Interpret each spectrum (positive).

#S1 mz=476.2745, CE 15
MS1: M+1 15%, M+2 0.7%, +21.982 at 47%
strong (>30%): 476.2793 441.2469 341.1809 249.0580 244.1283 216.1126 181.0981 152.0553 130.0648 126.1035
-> Likely multiply charged ion. Another ion of the same compound would help confirm this. Estimated probability 0.90. Retention 3.5 min.

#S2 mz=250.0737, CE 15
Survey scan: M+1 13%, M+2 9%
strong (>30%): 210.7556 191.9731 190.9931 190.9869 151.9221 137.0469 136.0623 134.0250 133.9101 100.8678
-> Best ion formula, uncertain: C9H16NO5S+. This spectrum alone may not be enough to confirm it. Some main peaks are unassigned, so the spectrum may be mixed. Retention 2.5 min.

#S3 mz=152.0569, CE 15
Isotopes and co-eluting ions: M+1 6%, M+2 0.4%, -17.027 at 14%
strong (>30%): 135.0301 [C5H3N4O+ (loss of NH3)] 110.0341 [C4H4N3O+ (loss of CH2N2)]
medium (5-30%): 152.0583 [precursor] 138.0395 136.0297 136.0139 111.0396 110.0608 110.0387
weak (<5%): 119.1162
-> Ion formula C5H6N5O+; adduct and structure open. This scan alone may not settle the call. Estimated probability 0.96. Retention 3.0 min.

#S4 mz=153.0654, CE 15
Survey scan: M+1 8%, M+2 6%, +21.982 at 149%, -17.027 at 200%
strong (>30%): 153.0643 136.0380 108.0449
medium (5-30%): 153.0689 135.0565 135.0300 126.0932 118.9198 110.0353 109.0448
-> Ion formula C7H9N2O2+; adduct and structure open. This scan alone may not settle the call. Retention 2.4 min.

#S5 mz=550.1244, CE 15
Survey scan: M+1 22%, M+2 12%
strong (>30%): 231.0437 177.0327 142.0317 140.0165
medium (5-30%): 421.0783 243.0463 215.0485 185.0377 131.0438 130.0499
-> Fragments with one fitting formula: 130.0499 C5H8NO3+. Retention 3.9 min.

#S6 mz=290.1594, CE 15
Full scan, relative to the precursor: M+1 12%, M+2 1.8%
strong (>30%): 290.1593 [precursor] 111.0451 [C6H7O2+ (loss of C7H17NO4)]
medium (5-30%): 213.0788 144.1019 [C7H14NO2+ (loss of C6H10O4)] 129.0562 112.0472 101.0611 [C5H9O2+ (loss of C8H15NO4)]
weak (<5%): 185.0809 148.9944 129.0808
-> Likely the lipid CAR 6:1;O2 (C13H23NO6, [M+H]+). Estimated probability 0.77. Retention 3.8 min.

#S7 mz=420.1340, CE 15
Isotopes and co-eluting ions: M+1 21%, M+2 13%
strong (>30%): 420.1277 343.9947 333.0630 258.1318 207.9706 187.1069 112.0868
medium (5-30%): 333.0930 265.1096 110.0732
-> Not annotated. Retention 3.7 min.

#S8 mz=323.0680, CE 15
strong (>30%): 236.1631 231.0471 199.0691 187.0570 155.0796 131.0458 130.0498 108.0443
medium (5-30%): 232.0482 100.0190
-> Fragments with one fitting formula: 130.0498 C5H8NO3+. Retention 3.5 min.

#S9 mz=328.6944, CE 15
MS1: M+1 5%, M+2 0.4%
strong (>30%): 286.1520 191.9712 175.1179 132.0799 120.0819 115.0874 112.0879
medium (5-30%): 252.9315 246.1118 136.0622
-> Fragments with one fitting formula: 120.0819 C8H10N+, 115.0874 C5H11N2O+. Possible markers: 120.0819 (phenylalanine immonium). Retention 3.8 min.

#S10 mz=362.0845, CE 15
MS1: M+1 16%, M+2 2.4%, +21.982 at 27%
strong (>30%): 136.0620 [C5H6N5+]
medium (5-30%): 119.0357 [C5H3N4+]
weak (<5%): 276.1051 216.1153 204.8318 190.0143 177.0406 152.0582 137.0662 137.0574
-> C11H17N5O7P+; most likely C11H16N5O7P as [M+H]+. No structure assigned. Estimated probability 0.73. Retention 3.1 min.
Possible structures for C11H16N5O7P [M+H]+ (probability): COP(=O)(O)OCC1OC(n2cnc3c(N)ncnc32)C(O)C1O, p=7% | 2'-O-methyladenosine 5'-monophosphate, COC1C(O)C(COP(=O)(O)O)OC1n1cnc2c(N)ncnc21, p=6% | Nc1ncnc2c1ncn2C1OC(C(O)CP(=O)(O)O)C(O)C1O, p=3% | something else, p=84%

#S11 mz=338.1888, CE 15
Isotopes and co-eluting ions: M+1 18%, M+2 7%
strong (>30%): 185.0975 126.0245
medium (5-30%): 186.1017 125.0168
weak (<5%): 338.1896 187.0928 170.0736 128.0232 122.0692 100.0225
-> Formula candidates: C17H28N3O2S+ (score 0.30, explains 62%). Retention 3.7 min.

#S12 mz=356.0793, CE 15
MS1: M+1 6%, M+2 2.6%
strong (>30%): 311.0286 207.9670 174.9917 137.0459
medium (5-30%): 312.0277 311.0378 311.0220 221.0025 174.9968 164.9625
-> Mass differences fit C2H7N to 311.0220. Retention 2.8 min.

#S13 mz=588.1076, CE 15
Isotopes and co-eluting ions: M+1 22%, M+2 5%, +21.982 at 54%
strong (>30%): 136.0621 [C5H6N5+]
medium (5-30%): 428.0354 348.0682 232.0813 137.0652
weak (<5%): 524.0570 429.0419 307.0625 175.0231 119.0354
-> [M+H]+ of C17H27N5O14P2; a weak lead is CCOC1OC(COP(=O)(O)OP(=O)(O)OCC2OC(n3cnc4c(N)ncnc43)C(O)C2O)C(O)C1O or something close to it. Class: Purine nucleotides. Estimated probability 0.55. Retention 3.3 min.
Possible structures for C17H27N5O14P2 [M+H]+ (probability): CCOC1OC(COP(=O)(O)OP(=O)(O)OCC2OC(n3cnc4c(N)ncnc43)C(O)C2O)C(O)C1O, p=55% | something else, p=45%

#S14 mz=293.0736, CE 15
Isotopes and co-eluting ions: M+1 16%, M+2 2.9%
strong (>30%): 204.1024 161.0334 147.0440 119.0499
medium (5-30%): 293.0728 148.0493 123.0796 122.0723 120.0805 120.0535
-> Formula candidates: C13H13N2O6+ (score 0.09, explains 71%). Mass differences fit C5H8O4 to 161.0334. Retention 3.1 min.

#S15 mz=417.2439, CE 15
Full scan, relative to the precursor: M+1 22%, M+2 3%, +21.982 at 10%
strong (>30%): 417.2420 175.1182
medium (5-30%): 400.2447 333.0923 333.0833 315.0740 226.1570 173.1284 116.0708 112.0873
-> Fragments with one fitting formula: 116.0708 C5H10NO2+. Retention 3.5 min.

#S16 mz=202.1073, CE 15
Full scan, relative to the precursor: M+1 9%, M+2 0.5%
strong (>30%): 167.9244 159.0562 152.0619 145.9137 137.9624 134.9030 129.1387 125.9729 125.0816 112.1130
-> Fragments with one fitting formula: 112.1130 C7H14N+. Retention 2.7 min.

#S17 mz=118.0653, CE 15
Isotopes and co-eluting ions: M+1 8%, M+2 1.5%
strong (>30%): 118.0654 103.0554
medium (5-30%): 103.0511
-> Ion formula C8H8N+; adduct and structure open. May be an in-source fragment. Retention 3.5 min.

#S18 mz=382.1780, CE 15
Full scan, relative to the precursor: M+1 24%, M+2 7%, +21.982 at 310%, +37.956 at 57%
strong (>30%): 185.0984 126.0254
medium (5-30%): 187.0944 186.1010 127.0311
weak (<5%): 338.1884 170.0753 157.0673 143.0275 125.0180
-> Formula candidates: C18H28N3O4S+ (score 0.27, explains 92%). Retention 3.7 min.

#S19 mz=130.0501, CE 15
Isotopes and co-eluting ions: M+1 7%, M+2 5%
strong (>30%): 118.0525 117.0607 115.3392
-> Best ion formula, uncertain: C5H8NO3+. May be an in-source fragment. Some main peaks are unassigned, so the spectrum may be mixed. Retention 3.9 min.

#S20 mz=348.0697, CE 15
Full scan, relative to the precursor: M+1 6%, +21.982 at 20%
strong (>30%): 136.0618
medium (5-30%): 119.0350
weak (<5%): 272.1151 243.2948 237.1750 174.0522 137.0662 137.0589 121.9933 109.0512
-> Likely adenosine 5'-monophosphate, Nc1ncnc2c1ncn2C1OC(COP(=O)(O)O)C(O)C1O or a close isomer (C10H14N5O7P, [M+H]+). Estimated probability 0.84. Retention 3.0 min.
Possible structures for C10H14N5O7P [M+H]+ (probability): adenosine 5'-monophosphate, Nc1ncnc2c1ncn2C1OC(COP(=O)(O)O)C(O)C1O, p=28% | 3'-AMP, Nc1ncnc2c1ncn2C1OC(CO)C(OP(=O)(O)O)C1O, p=5% | 2'-Adenylic acid, Nc1ncnc2c1ncn2C1OC(CO)C(O)C1OP(=O)(O)O, p=4% | something else, p=63%

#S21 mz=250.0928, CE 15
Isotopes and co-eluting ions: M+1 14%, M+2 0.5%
strong (>30%): 136.0623 [C5H6N5+ (loss of C5H6O3)]
medium (5-30%): 137.0663 119.0355 [C5H3N4+ (loss of C5H9NO3)]
weak (<5%): 213.0783 190.9320 180.9882 149.9057 137.0604 132.9045 120.0342
-> Best ion formula, uncertain: C10H12N5O3+. Another ion of the same compound would help confirm this. Estimated probability 0.86. Retention 3.8 min.

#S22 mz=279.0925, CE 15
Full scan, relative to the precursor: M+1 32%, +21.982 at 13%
strong (>30%): 279.0920 [precursor] 201.0455 [C12H10OP+ (loss of C6H6)]
medium (5-30%): 204.9349 202.0496 173.0508 152.0612 133.0211
weak (<5%): 183.0357 171.0457 123.0041
-> [M+H]+ of C18H15OP, probably Triphenylphosphine oxide, O=P(c1ccccc1)(c1ccccc1)c1ccccc1. Class: Benzene and substituted derivatives. This scan alone may not settle the call. Estimated probability 0.75. Retention 2.6 min.
Possible structures for C18H15OP [M+H]+ (probability): Triphenylphosphine oxide, O=P(c1ccccc1)(c1ccccc1)c1ccccc1, p=75% | something else, p=25%

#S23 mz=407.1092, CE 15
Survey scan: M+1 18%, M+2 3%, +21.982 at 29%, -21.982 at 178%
strong (>30%): 407.1092 [precursor] 362.0880 [C13H17N5NaO4S+ (loss of CH3NO)]
medium (5-30%): 363.0939 158.0466 158.0413
weak (<5%): 272.0582 231.0484 186.0426 185.0388 140.0689 [C5H11NNaO2+]
-> [M+Na]+ of C14H20N6O5S, probably S-adenosylhomocysteine, Nc1ncnc2c1ncn2C1OC(CSCCC(N)C(=O)O)C(O)C1O. Class: 5'-deoxyribonucleosides. Estimated probability 0.82. Retention 2.5 min.
Possible structures for C14H20N6O5S [M+Na]+ (probability): S-adenosylhomocysteine, Nc1ncnc2c1ncn2C1OC(CSCCC(N)C(=O)O)C(O)C1O, p=82% | something else, p=18%

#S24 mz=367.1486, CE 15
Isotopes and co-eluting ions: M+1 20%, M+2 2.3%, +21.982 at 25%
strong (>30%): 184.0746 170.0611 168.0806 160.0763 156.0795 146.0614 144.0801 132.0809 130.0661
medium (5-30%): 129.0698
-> Fragments with one fitting formula: 132.0809 C9H10N+, 130.0661 C9H8N+, 129.0698 C10H9+. Possible markers: 130.0661 (indole methylene). Retention 3.2 min.

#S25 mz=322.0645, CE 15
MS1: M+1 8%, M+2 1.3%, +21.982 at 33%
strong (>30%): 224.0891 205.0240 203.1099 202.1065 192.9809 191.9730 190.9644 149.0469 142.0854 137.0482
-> Best ion formula, uncertain: C9H18NNaO8P+. Some main peaks are unassigned, so the spectrum may be mixed. Retention 2.7 min.

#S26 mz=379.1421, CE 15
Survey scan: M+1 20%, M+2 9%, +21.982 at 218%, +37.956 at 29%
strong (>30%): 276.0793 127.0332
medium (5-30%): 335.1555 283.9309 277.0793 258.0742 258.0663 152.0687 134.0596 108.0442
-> Formula candidates: C17H23N4O4S+ (score 0.42, explains 82%). Mass differences fit CO2 to 335.1555. Retention 3.4 min.

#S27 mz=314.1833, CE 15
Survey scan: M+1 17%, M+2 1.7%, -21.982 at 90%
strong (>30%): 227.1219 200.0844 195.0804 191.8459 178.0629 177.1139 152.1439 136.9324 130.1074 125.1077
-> Best ion formula, uncertain: C16H25N3NaO2+. Another ion of the same compound would help confirm this. Some main peaks are unassigned, so the spectrum may be mixed. Retention 3.2 min.

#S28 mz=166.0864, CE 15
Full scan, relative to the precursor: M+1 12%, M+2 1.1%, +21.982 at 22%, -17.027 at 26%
strong (>30%): 120.0812 [C8H10N+ (loss of CH2O2)] 103.0547 [C8H7+ (loss of CH5NO2)]
medium (5-30%): 121.0839
weak (<5%): 118.0664 104.0600 104.0565 102.0476
-> Likely Phenylalanine, NC(Cc1ccccc1)C(=O)O or a close isomer (C9H11NO2, [M+H]+). Class: Carboxylic acids and derivatives. Estimated probability 0.73. Retention 3.2 min.
Possible structures for C9H11NO2 [M+H]+ (probability): Phenylalanine, NC(Cc1ccccc1)C(=O)O, p=46% | something else, p=54%

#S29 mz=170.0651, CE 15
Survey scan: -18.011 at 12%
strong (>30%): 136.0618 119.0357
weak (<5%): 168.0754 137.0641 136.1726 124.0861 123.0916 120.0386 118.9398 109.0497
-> Likely multiply charged ion. Another ion of the same compound would help confirm this. Estimated probability 0.90. Retention 2.5 min.

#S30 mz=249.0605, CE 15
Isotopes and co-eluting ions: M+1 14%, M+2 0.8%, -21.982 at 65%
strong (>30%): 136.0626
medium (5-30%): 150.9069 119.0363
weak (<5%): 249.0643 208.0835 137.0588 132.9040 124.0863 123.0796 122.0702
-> Unassigned. Retention 3.6 min.

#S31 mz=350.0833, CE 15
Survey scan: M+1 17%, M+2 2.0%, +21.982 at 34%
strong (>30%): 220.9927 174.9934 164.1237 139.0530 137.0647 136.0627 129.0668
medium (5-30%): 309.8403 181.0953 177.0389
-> No confident match or formula. Retention 3.1 min.

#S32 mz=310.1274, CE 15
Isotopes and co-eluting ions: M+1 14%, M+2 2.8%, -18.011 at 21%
strong (>30%): 292.1208 [C15H18NO5+ (loss of H2O)] 264.1200 209.8716 130.0663 [C9H8N+ (loss of C6H12O6)] 120.0813 [C8H10N+ (loss of C7H10O6)] 105.0702 [C8H9+] 103.0547 [C8H7+]
medium (5-30%): 246.1155 144.0820 [C10H10N+ (loss of C5H10O6)] 132.0781
-> Best ion formula, uncertain: C15H20NO6+. Estimated probability 0.88. Retention 3.6 min.

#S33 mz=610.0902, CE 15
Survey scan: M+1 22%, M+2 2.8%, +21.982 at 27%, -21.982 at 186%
strong (>30%): 450.0151 296.9515 250.0921 216.9879 200.9325
medium (5-30%): 610.0879 [precursor] 361.0049 314.9641 231.0425 136.0623 [C5H6N5+]
-> [M+Na]+ of C17H27N5O14P2; a weak lead is CCOC1OC(COP(=O)(O)OP(=O)(O)OCC2OC(n3cnc4c(N)ncnc43)C(O)C2O)C(O)C1O or something close to it. Class: Purine nucleotides. Estimated probability 0.55. Retention 3.3 min.
Possible structures for C17H27N5O14P2 [M+Na]+ (probability): CCOC1OC(COP(=O)(O)OP(=O)(O)OCC2OC(n3cnc4c(N)ncnc43)C(O)C2O)C(O)C1O, p=55% | Nc1ncnc2c1ncn2C1OC(COP(=O)(O)OP(=O)(O)OC2CC(CO)C(O)C(O)C2O)C(O)C1O, p=9% | something else, p=36%

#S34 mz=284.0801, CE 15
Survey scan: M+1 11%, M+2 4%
strong (>30%): 136.0617 [C5H6N5+ (loss of C5H8O3S)]
medium (5-30%): 137.0633 119.0356 [C5H3N4+ (loss of C5H11NO3S)]
weak (<5%): 227.8793 216.9121 209.8613 152.0595 135.0810 135.0331 135.0292
-> Best ion formula, uncertain: C10H14N5O3S+. Estimated probability 0.70. Retention 2.6 min.

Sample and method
MS platform: Waters SYNAPT G2-S
